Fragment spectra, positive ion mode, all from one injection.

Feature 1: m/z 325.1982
strong (>30%): 325.198 [C16H30NaO5+ (precursor)]
weak (<5%): 57.070 [C4H9+] 67.054 [C5H7+] 69.070 [C5H9+] 71.086 [C5H11+] 81.070 [C6H9+] 95.086 [C7H11+] 97.101 [C7H13+] 109.101 [C8H13+] 233.900 261.895 269.136 [C12H22NaO5+ (loss of C4H8)] 284.296 307.264
Call: Ion formula probably C16H30NaO5+. A better scan would help confirm this. Estimated probability 0.77. Elutes at 7.5 min.

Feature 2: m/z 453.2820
strong (>30%): 453.281 [C23H42NaO7+ (precursor)]
medium (5-30%): 57.070 [C4H9+] 69.070 [C5H9+] 71.086 [C5H11+] 81.070 [C6H9+] 85.101 [C6H13+] 89.060 [C4H9O2+] 95.085 [C7H11+] 107.085 [C8H11+] 109.101 [C8H13+] 133.086 [C6H13O3+] 191.179 [C14H23+] 239.149 [C10H23O6+] 435.368
Call: Likely formula C23H42O7 ([M+Na]+, ion C23H42NaO7+). Estimated probability 0.78. Elutes at 7.5 min.

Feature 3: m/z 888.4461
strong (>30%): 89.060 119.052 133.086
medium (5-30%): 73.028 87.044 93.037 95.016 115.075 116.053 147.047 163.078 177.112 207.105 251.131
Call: Fragments with one fitting formula: 133.086 C6H13O3+, 115.075 C6H11O2+, 89.060 C4H9O2+, 87.044 C4H7O2+, 73.028 C3H5O2+. Elutes at 7.4 min.

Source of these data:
Source given for the study: built environment
Instrument: Q Exactive
Study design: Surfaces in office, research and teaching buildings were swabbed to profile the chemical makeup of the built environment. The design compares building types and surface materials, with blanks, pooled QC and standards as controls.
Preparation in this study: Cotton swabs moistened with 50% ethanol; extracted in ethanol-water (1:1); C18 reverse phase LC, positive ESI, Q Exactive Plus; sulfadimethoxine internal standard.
Method: C18 positive ESI Q Exactive Plus
Extract: 50% ethanol
Surface location: elevator_callButton
Setting: research building
Material: plastic surface swab
Title: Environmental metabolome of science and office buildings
Tags: built environment
MassIVE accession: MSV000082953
